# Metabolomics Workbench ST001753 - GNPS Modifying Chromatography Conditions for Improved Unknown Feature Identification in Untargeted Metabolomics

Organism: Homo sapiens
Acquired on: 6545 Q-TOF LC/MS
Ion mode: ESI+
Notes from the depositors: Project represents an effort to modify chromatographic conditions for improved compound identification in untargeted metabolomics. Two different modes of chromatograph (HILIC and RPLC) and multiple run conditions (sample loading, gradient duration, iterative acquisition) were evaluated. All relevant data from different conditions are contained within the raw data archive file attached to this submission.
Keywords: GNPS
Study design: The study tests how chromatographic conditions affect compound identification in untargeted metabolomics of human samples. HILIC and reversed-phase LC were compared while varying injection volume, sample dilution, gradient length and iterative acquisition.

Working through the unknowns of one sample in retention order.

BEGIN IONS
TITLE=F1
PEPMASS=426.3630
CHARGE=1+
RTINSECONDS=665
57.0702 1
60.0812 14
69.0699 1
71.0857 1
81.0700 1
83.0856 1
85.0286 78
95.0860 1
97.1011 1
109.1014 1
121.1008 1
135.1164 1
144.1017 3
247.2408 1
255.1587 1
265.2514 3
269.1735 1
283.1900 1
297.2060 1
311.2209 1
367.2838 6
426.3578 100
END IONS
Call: Low-mass fragments fit 85.0286 C4H5O2+, 60.0812 C3H10N+. Possible markers: 85.0286 (the acylcarnitine marker).

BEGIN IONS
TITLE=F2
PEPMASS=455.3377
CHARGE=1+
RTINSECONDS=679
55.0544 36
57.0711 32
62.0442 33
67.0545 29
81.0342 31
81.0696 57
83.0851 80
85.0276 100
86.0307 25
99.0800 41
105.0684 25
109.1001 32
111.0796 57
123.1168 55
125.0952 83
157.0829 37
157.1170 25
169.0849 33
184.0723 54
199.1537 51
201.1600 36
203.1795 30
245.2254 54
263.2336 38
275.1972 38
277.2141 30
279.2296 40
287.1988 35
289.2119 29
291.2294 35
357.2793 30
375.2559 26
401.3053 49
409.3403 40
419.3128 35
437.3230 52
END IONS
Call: Mass differences fit 3 H2O to 401.3053. Low-mass fragments fit 123.1168 C9H15+, 109.1001 C8H13+, 85.0276 C4H5O2+, 83.0851 C6H11+, 81.0696 C6H9+, 81.0342 C5H5O+, 67.0545 C5H7+, 55.0544 C4H7+.

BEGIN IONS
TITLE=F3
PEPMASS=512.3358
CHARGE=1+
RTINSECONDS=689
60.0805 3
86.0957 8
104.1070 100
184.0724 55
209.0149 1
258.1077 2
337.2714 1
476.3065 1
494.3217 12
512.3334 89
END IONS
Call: A weak lead: LPC 16:0;O, C24H50NO8P, [M+H]+.
Fragment ions: 512.3334 C24H51NO8P+ precursor | 494.3217 C24H49NO7P+ loss of H2O | 184.0724 C5H15NO4P+ | 104.1070 C5H14NO+ | 86.0957 C5H12N+

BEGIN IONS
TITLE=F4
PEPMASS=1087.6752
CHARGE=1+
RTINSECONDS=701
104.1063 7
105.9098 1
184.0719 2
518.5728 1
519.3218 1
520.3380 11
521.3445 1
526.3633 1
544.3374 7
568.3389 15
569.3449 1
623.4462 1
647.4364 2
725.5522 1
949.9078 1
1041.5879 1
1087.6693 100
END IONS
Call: Best ion formula, uncertain: C56H101N2O14P2+. This ion alone may not settle the call.

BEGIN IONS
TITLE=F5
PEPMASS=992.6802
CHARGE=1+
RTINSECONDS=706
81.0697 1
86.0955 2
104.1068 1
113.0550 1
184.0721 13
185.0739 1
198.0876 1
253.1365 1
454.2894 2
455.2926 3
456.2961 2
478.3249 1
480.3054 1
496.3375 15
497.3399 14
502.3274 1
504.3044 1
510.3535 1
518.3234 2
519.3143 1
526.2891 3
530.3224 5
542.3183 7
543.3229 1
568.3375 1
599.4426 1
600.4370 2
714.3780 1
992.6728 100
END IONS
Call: The ion is C48H101N2O14P2+. The selected precursor is its M+1 isotope peak.

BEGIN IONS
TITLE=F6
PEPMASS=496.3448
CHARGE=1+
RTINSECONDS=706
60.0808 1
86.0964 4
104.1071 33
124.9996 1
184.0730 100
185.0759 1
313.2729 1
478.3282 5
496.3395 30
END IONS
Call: Low-mass fragments fit 104.1071 C5H14NO+. Possible markers: 104.1071 (choline). Formula candidates: C31H46NO4+, score 0.27.

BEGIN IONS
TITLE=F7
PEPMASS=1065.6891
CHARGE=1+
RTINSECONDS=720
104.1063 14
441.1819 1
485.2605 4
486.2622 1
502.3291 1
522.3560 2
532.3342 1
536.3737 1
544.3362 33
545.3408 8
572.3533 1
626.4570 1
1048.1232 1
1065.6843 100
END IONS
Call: The ion is C52H104N2NaO14P2+.

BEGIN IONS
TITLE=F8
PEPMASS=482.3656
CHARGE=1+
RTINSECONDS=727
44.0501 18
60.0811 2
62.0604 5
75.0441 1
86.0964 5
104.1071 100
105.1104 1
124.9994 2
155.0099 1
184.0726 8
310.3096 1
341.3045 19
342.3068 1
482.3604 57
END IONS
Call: Low-mass fragments fit 104.1071 C5H14NO+, 44.0501 C2H6N+. Possible markers: 104.1071 (choline). Formula candidates: C31H48NO3+, score 0.24.

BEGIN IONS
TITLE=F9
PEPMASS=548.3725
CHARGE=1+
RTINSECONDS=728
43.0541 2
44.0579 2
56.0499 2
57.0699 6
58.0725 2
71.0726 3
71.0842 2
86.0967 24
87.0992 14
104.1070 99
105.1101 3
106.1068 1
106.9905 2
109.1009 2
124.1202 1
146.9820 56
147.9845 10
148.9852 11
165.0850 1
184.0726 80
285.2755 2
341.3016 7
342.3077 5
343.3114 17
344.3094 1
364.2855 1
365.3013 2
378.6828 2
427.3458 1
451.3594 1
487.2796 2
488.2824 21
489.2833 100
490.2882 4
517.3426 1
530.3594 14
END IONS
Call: Mass differences fit H2O to 530.3594. Low-mass fragments fit 104.1070 C5H14NO+, 86.0967 C5H12N+, 57.0699 C4H9+. Possible markers: 104.1070 (choline).

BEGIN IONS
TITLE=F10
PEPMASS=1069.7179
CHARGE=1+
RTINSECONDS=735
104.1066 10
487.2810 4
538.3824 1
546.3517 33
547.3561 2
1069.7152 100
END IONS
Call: The ion is C52H108N2NaO14P2+.

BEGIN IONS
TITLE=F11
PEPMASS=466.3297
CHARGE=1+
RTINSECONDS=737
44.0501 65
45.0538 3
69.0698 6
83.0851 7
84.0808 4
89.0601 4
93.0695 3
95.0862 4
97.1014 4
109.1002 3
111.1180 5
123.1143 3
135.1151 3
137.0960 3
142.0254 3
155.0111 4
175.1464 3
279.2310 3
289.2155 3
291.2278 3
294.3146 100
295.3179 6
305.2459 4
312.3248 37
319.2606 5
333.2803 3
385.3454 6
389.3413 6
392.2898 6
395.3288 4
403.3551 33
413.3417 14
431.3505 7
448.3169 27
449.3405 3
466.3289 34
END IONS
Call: Probably LPE O-18:1, C23H48NO6P, as [M+H]+.
Fragment ions: 466.3289 C23H49NO6P+ precursor | 448.3169 C23H47NO5P+ loss of H2O | 392.2898 C20H43NO4P+ loss of C3H6O2 | 312.3248 C20H42NO+ | 294.3146 C20H40N+ | 84.0808 C5H10N+ | 83.0851 C6H11+ | 69.0698 C5H9+ | 44.0501 C2H6N+

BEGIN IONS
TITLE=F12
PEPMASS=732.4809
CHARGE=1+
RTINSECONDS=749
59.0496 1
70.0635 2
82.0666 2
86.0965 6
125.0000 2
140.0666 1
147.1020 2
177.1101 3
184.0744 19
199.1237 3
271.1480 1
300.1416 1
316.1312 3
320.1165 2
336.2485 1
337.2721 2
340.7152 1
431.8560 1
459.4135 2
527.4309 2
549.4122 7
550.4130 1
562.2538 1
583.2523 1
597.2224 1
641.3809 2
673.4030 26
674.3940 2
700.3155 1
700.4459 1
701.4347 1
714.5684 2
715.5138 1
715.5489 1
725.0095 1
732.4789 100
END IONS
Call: A weak lead: PC 30:3;O2, C38H70NO10P, [M+H]+.
Fragment ions: 732.4789 C38H71NO10P+ precursor | 701.4347 C37H66O10P+ loss of CH5N | 673.4030 C35H62O10P+ loss of C3H9N | 549.4122 C33H57O6+ | 527.4309 C31H59O6+ | 337.2721 C21H37O3+ | 271.1480 C21H19+ | 184.0744 C12H10NO+ | 147.1020 C7H15O3+ | 125.0000 C2H6O4P+ | 86.0965 C5H12N+ | 59.0496 C3H7O+

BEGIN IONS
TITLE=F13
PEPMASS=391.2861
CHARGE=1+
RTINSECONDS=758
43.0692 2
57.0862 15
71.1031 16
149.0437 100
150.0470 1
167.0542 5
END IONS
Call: Reads as siloxane background ion.

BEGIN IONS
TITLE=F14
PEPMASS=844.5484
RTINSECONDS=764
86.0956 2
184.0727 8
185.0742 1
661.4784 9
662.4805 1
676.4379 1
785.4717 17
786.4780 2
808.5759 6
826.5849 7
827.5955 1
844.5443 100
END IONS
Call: Probably PC 38:6;O, C46H80NO9P, as [M+Na]+.
Fragment ions: 844.5443 C46H80NNaO9P+ precursor | 785.4717 C43H71NaO9P+ loss of C3H9N | 86.0956 C5H12N+

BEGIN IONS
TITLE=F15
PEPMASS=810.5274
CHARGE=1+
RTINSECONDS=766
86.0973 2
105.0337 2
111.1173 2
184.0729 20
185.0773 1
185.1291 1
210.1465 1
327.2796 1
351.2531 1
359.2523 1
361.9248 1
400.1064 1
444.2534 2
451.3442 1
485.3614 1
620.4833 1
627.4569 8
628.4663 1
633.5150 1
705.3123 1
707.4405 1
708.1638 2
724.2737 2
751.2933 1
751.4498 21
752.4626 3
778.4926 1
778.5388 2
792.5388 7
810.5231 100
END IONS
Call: Mass differences fit C3H9N to 751.4498. Low-mass fragments fit 111.1173 C8H15+.

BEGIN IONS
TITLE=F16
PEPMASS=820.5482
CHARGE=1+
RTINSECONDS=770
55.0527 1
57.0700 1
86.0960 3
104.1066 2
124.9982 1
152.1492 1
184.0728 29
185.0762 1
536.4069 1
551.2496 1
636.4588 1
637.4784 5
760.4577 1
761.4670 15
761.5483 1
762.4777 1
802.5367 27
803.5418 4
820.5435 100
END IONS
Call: Probably PC 38:7;O, C46H78NO9P, as [M+H]+.
Fragment ions: 820.5435 C46H79NO9P+ precursor | 802.5367 C46H77NO8P+ loss of H2O | 184.0728 C5H15NO4P+ | 104.1066 C5H14NO+ | 86.0960 C5H12N+
